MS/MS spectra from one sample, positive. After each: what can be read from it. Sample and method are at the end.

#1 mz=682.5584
mz:264.253 | i:50 / mz:264.264 | i:100 / mz:502.495 | i:100 | ion:C34H64NO+ (loss of C6H12O6) / mz:520.495 | i:50
Assignment: Tentative composition C40H76NO7+. (p = 0.81). Eluted at 1.4 min.

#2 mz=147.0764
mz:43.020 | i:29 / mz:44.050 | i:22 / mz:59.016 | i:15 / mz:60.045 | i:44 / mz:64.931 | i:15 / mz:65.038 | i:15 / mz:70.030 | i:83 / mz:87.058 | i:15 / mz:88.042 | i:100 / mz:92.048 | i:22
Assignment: Ion formula C5H11N2O3+; adduct and structure open. This scan alone may not settle the call. Some main peaks are unassigned, so the spectrum may be mixed. Eluted at 1.4 min.

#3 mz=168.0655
mz:53.036 | i:8 / mz:65.040 | i:7 / mz:67.052 | i:51 / mz:77.039 | i:11 | ion:C6H5+ (loss of C2H5NO3) / mz:79.056 | i:6 / mz:94.064 | i:100 | ion:C6H8N+ (loss of C2H2O3) / mz:95.053 | i:5 / mz:106.069 | i:18 / mz:122.060 | i:56 | ion:C7H8NO+ (loss of CH2O2) / mz:150.052 | i:60
Assignment: Likely formula C8H9NO3 ([M+H]+, ion C8H10NO3+). Class: Pyridines and derivatives. This scan alone may not settle the call. (p = 0.93). Eluted at 1.4 min.
Chance of each structure for C8H9NO3 [M+H]+: Pyridoxal, Cc1ncc(CO)c(C=O)c1O (0.25); 3-hydroxy-5-(hydroxymethyl)-4-methylpyridine-2-carbaldehyde, Cc1c(CO)cnc(C=O)c1O (0.08); 4,6-dimethyl-2-oxo-1H-pyridine-3-carboxylic acid, Cc1cc(C)c(C(=O)O)c(=O)[nH]1 (0.03); other (0.64)

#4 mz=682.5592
mz:264.269 | i:100 | ion:C18H34N+ / mz:264.287 | i:53 / mz:282.285 | i:18 / mz:502.483 | i:53 | ion:C30H64NO4+ (loss of C10H12O3) / mz:502.508 | i:53 / mz:504.510 | i:35 | ion:C34H66NO+ (loss of C6H10O6) / mz:520.489 | i:18 | ion:C37H62N+ (loss of C3H14O7) / mz:520.527 | i:18
Assignment: Ion formula C40H76NO7+; adduct and structure open. This scan alone may not settle the call. (p = 0.90). Eluted at 1.4 min.

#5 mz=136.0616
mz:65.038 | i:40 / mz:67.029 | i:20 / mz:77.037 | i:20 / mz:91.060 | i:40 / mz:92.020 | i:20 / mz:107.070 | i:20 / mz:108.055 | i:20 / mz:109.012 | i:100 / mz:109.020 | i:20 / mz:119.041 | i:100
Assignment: Ion formula C5H6N5+; adduct and structure open. This scan alone may not settle the call. Some main peaks are unassigned, so the spectrum may be mixed. Eluted at 1.4 min.

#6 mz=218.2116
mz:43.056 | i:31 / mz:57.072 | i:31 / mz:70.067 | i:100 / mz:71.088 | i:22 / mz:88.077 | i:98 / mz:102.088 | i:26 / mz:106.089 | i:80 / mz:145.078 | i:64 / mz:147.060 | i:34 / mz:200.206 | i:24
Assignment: Not annotated. Eluted at 1.4 min.

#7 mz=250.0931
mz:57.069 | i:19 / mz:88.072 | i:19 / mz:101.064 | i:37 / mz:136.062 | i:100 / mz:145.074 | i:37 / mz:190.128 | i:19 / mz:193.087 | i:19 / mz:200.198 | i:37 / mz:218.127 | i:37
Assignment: Ion formula C10H12N5O3+; adduct and structure open. This scan alone may not settle the call. Some main peaks are unassigned, so the spectrum may be mixed. The spectrum may be mixed. Eluted at 1.4 min.

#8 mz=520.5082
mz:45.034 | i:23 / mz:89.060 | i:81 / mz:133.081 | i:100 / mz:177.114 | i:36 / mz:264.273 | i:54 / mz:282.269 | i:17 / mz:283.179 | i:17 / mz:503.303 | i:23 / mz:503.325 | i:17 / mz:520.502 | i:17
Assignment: Low-mass fragments fit 89.060 C4H9O2+, 45.034 C2H5O+. Often a marker: 89.060 (polyethylene glycol unit); isomers are possible. Eluted at 1.4 min.

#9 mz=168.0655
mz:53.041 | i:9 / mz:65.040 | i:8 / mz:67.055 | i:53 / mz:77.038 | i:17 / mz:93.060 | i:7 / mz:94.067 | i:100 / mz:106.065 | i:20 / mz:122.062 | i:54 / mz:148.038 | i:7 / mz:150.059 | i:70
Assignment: Ion formula C8H10NO3+; adduct and structure open. This scan alone may not settle the call. Eluted at 1.4 min.

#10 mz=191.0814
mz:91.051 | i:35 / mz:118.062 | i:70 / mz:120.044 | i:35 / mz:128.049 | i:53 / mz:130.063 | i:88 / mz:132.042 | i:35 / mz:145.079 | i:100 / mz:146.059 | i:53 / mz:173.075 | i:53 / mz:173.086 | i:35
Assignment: Ion formula C10H11N2O2+; adduct and structure open. Some main peaks are unassigned, so the spectrum may be mixed. Eluted at 1.4 min.

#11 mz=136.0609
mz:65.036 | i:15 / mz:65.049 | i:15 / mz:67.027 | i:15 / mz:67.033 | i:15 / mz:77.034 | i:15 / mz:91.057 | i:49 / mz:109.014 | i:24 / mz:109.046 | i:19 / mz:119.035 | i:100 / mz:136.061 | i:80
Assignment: Ion formula C5H6N5+; adduct and structure open. Eluted at 1.4 min.

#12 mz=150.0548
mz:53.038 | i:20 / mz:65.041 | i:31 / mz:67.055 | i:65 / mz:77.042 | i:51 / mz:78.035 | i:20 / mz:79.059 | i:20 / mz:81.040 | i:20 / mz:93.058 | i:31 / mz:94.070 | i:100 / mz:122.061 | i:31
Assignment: Ion formula C8H8NO2+; adduct and structure open. This scan alone may not settle the call. Some main peaks are unassigned, so the spectrum may be mixed. Eluted at 1.4 min.

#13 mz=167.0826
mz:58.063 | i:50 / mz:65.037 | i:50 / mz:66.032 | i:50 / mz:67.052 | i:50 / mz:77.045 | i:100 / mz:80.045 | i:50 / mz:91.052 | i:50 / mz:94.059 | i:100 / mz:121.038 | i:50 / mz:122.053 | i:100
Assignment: Tentative composition C8H11N2O2+. This scan alone may not settle the call. Some main peaks are unassigned, so the spectrum may be mixed. Eluted at 1.4 min.

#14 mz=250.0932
mz:70.064 | i:7 | ion:C4H8N+ (loss of C6H4N4O3) / mz:118.012 | i:7 / mz:118.021 | i:14 / mz:136.064 | i:100 / mz:158.129 | i:7 / mz:162.082 | i:7 / mz:165.105 | i:7 / mz:178.063 | i:7 / mz:190.133 | i:14 / mz:218.130 | i:7
Assignment: Likely formula C10H11N5O3 ([M+H]+, ion C10H12N5O3+). This scan alone may not settle the call. (p = 0.79). Eluted at 1.4 min.
Chance of each structure for C10H11N5O3 [M+H]+: Nc1ncnc2c1ncn2C1OC(CO)C=C1O (0.09); Nc1ncnc2c1ncn2C1C=C(O)C(CO)O1 (in silico) (0.05); Nc1ncnc2c1ncn2C1OC(CO)C2OC21 (0.03); other (0.83)

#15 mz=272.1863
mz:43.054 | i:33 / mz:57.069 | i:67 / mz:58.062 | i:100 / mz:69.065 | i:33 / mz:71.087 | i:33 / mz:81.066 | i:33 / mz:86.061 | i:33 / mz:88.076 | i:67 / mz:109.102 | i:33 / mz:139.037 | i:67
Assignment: Tentative composition C14H26NO4+. This spectrum alone may not be enough to confirm it. The spectrum may be mixed. Eluted at 1.4 min.

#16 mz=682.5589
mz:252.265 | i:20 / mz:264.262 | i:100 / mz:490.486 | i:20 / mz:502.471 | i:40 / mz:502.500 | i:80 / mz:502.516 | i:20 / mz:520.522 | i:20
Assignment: Tentative composition C40H76NO7+. Eluted at 1.5 min.

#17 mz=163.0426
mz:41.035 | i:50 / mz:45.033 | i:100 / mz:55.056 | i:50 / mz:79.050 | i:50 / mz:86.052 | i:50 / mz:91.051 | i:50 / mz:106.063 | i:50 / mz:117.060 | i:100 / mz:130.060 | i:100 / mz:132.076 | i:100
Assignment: Tentative composition C6H11O3S+. Another ion of the same compound would help confirm this. Some main peaks are unassigned, so the spectrum may be mixed. Eluted at 1.5 min.

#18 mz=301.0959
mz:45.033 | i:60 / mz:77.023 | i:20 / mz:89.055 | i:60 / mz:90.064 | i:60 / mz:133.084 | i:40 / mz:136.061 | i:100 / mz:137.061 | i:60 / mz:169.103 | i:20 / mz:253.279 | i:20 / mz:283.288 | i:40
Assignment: Low-mass fragments fit 77.023 C2H5O3+, 45.033 C2H5O+. The spectrum may be mixed. Eluted at 1.5 min.

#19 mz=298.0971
mz:61.011 | i:5 | ion:C2H5S+ / mz:75.025 | i:3 / mz:136.061 | i:100 | ion:C5H6N5+ protonated adenine
Assignment: Likely 5'-methylthioadenosine, CSCC1OC(n2cnc3c(N)ncnc32)C(O)C1O (C11H15N5O3S, [M+H]+). (p = 0.79). Eluted at 1.5 min.
Chance of each structure for C11H15N5O3S [M+H]+: 5'-methylthioadenosine, CSCC1OC(n2cnc3c(N)ncnc32)C(O)C1O (0.79); other (0.21)

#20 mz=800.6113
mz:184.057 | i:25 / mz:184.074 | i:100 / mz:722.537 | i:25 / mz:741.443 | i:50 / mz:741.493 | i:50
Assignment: Tentative composition C45H87NO8P+. Eluted at 1.5 min.

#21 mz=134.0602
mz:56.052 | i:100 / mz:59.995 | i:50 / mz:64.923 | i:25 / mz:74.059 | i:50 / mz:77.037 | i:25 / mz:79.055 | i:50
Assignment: Ion formula C8H8NO+; adduct and structure open. This scan alone may not settle the call. Some main peaks are unassigned, so the spectrum may be mixed. Eluted at 1.5 min.

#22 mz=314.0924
mz:44.049 | i:19 | ion:C2H6N+ / mz:57.068 | i:19 | ion:C4H9+ / mz:62.055 | i:19 / mz:70.066 | i:19 | ion:C4H8N+ / mz:97.025 | i:93 / mz:136.059 | i:100 / mz:143.012 | i:19 / mz:164.050 | i:56 / mz:178.063 | i:37 | ion:C5H12N3O2S+ (loss of C6H4N2O2) / mz:251.070 | i:19
Assignment: [M+H]+ of C11H15N5O4S; a weak lead is 5'-Deoxy-5'-(methylsulfinyl)adenosine, C[S+]([O-])CC1OC(n2cnc3c(N)ncnc32)C(O)C1O or something close to it. This scan alone may not settle the call. (p = 0.63). Eluted at 1.5 min.

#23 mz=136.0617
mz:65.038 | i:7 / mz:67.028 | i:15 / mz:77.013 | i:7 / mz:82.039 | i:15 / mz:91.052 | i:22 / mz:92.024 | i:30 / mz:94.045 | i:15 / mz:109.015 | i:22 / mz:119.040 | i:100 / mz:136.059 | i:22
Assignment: Ion formula C5H6N5+; adduct and structure open. This scan alone may not settle the call. Some main peaks are unassigned, so the spectrum may be mixed. Eluted at 1.5 min.

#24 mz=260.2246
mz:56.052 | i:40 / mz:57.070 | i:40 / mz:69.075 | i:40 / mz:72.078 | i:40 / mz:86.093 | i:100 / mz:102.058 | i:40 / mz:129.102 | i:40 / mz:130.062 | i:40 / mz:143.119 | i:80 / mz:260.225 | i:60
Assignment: Low-mass fragments fit 57.070 C4H9+. Eluted at 1.5 min.

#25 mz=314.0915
mz:70.063 | i:7 / mz:71.087 | i:7 | ion:C5H11+ / mz:97.028 | i:41 | ion:C5H5O2+ / mz:136.061 | i:100 / mz:146.093 | i:7 / mz:164.050 | i:11 / mz:164.067 | i:7 | ion:C4H10N3O4+ (loss of C7H6N2S) / mz:251.079 | i:7 / mz:258.221 | i:7 / mz:296.324 | i:7
Assignment: Likely formula C11H15N5O4S ([M+H]+, ion C11H16N5O4S+). (p = 0.80). Eluted at 1.5 min.
Chance of each structure for C11H15N5O4S [M+H]+: 5'-Deoxy-5'-(methylsulfinyl)adenosine, C[S+]([O-])CC1OC(n2cnc3c(N)ncnc32)C(O)C1O (0.34); other (0.66)

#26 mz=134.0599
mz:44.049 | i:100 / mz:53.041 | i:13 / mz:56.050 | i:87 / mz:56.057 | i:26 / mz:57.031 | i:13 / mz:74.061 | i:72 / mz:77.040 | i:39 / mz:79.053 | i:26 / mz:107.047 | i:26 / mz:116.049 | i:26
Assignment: Tentative composition C8H8NO+. May be an in-source fragment. Eluted at 1.5 min.

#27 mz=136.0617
mz:65.043 | i:7 / mz:67.029 | i:7 | ion:C3H3N2+ (loss of C2H3N3) / mz:91.052 | i:12 / mz:92.023 | i:26 | ion:C4H2N3+ (loss of CH4N2) / mz:94.041 | i:10 | ion:C4H4N3+ (loss of CH2N2) / mz:108.048 | i:7 / mz:109.011 | i:16 / mz:119.035 | i:100 | ion:C5H3N4+ (loss of NH3) / mz:120.080 | i:7 / mz:136.061 | i:32 | ion:precursor
Assignment: Ion formula C5H6N5+; adduct and structure open. This scan alone may not settle the call. (p = 0.96). Eluted at 1.5 min.

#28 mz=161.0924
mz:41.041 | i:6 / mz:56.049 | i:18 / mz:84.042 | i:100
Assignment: Ion formula C6H13N2O3+; adduct and structure open. Another ion of the same compound would help confirm this. Some main peaks are unassigned, so the spectrum may be mixed. Eluted at 1.5 min.

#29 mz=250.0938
mz:97.032 | i:3 / mz:118.019 | i:6 / mz:119.035 | i:3 / mz:134.054 | i:3 / mz:134.065 | i:5 / mz:136.062 | i:100 | ion:C5H6N5+ (loss of C5H6O3) / mz:162.082 | i:3 / mz:178.067 | i:3 / mz:190.136 | i:3 / mz:218.127 | i:5
Assignment: Likely formula C10H11N5O3 ([M+H]+, ion C10H12N5O3+). This scan alone may not settle the call. (p = 0.79). Eluted at 1.5 min.
Chance of each structure for C10H11N5O3 [M+H]+: Nc1ncnc2c1ncn2C1OC(CO)C=C1O (0.09); Nc1ncnc2c1ncn2C1C=C(O)C(CO)O1 (in silico) (0.05); Nc1ncnc2c1ncn2C1OC(CO)C2OC21 (0.03); other (0.83)

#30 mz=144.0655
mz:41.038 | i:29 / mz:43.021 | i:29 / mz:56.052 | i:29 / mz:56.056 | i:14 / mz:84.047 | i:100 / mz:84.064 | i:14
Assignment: Ion formula C6H10NO3+; adduct and structure open. Another ion of the same compound would help confirm this. Some main peaks are unassigned, so the spectrum may be mixed. Eluted at 1.5 min.

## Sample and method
Source: Homo sapiens
MS platform: ABI Sciex 6600 TripleTOF
Study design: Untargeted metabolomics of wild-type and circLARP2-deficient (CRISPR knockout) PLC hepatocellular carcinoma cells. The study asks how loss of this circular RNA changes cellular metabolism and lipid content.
Genotype: wild type
Strain: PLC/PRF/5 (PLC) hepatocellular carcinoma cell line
Material: Cultured cells
Sample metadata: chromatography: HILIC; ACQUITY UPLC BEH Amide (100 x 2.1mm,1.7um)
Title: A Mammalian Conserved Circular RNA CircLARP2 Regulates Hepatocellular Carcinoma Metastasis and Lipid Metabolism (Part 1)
